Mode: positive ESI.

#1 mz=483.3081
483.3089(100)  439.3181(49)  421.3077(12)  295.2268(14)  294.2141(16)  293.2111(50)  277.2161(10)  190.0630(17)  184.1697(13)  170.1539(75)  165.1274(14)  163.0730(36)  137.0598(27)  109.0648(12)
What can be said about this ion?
Neutral losses: CO2 to 439.3181. Likely formula C28H44O5 ([M+Na]+, ion C28H44NaO5+). This scan alone may not settle the call. It comes off at 425 s.

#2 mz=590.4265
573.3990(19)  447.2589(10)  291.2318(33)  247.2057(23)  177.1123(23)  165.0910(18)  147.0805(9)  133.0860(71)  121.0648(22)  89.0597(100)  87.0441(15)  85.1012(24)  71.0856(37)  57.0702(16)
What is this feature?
Neutral losses: NH3 to 573.3990. [M+NH4]+ of C31H56O9; a weak lead is CCCCCCCCCc1ccc(OCCOCCOCCOCCOCCOCCOCCOCCO)cc1 or something close to it. It comes off at 424 s.
Structure candidates for C31H56O9 [M+NH4]+, most likely first: CCCCCCCCCc1ccc(OCCOCCOCCOCCOCCOCCOCCOCCO)cc1: 30%; CCCCCCC(C)(C)c1ccc(OCCOCCOCCOCCOCCOCCOCCOCCO)cc1: 20%; none of these: 50%

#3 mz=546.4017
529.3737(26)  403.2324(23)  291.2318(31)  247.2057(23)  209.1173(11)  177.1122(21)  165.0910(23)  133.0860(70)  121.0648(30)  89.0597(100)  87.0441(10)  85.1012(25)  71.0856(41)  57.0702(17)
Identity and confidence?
[M+NH4]+ of C29H52O8; a weak lead is CCCCCCCCCc1ccc(OCCOCCOCCOCCOCCOCCOCCO)cc1 or something close to it. Likely class: Benzene and substituted derivatives. It comes off at 424 s.
Structure candidates for C29H52O8 [M+NH4]+, most likely first: CCCCCCCCCc1ccc(OCCOCCOCCOCCOCCOCCOCCO)cc1: 22%; CCCCCCC(C)(C)c1ccc(OCCOCCOCCOCCOCCOCCOCCO)cc1: 18%; none of these: 60%

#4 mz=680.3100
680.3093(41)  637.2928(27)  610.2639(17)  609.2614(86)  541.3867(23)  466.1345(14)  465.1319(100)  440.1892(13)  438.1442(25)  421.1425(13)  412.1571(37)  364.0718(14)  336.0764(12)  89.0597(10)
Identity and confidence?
By mass alone: 89.0597 C4H9O2+. No confident formula. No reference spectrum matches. It comes off at 427 s.

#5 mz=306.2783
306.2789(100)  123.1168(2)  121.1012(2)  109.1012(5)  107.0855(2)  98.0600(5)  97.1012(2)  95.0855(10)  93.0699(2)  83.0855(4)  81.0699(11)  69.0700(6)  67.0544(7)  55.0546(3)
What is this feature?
Best ion formula, uncertain: C20H36NO+. It comes off at 428 s.

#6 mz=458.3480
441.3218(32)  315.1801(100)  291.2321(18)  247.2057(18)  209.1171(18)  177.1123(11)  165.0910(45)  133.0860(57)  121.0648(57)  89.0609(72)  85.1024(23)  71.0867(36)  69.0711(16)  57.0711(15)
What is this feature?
Neutral losses: NH3 to 441.3218. [M+NH4]+ of C25H44O6; a weak lead is CCCCCCCCCc1ccc(OCCOCCOCCOCCOCCO)cc1 or something close to it. It comes off at 427 s.
Structure candidates for C25H44O6 [M+NH4]+, most likely first: CCCCCCC(C)(C)c1ccc(OCCOCCOCCOCCOCCO)cc1: 28%; CCCCCCCCCc1ccc(OCCOCCOCCOCCOCCO)cc1: 14%; none of these: 58%

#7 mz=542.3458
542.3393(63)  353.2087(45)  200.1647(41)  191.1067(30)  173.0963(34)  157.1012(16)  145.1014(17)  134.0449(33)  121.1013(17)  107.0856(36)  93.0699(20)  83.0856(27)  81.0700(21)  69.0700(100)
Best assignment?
By mass alone: 107.0856 C8H11+, 83.0856 C6H11+, 69.0700 C5H9+. Ranked ion formulas (unconfirmed): C25H53NO9P+ (score 0.26, explains 100%). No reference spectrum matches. It comes off at 429 s.

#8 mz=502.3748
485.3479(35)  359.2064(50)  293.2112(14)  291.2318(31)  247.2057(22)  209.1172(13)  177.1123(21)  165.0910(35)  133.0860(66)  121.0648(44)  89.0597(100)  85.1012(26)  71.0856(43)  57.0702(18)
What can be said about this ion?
Neutral losses: NH3 to 485.3479. [M+NH4]+ of C27H48O7; a weak lead is CCCCCCCCCc1ccc(OCCOCCOCCOCCOCCOCCO)cc1 or something close to it. It comes off at 426 s.
Structure candidates for C27H48O7 [M+NH4]+, most likely first: CCCCCCC(C)(C)c1ccc(OCCOCCOCCOCCOCCOCCO)cc1: 21%; CCCCCCCCCc1ccc(OCCOCCOCCOCCOCCOCCO)cc1: 14%; none of these: 65%

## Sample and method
Species: Alternaria
Mass spectrometer: Q Exactive
Extract: ethyl acetate
Material: fungal culture extract
Method: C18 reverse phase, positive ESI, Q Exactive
Time: 3 weeks
Dataset: Chemical and Genetic Fungal Diversity
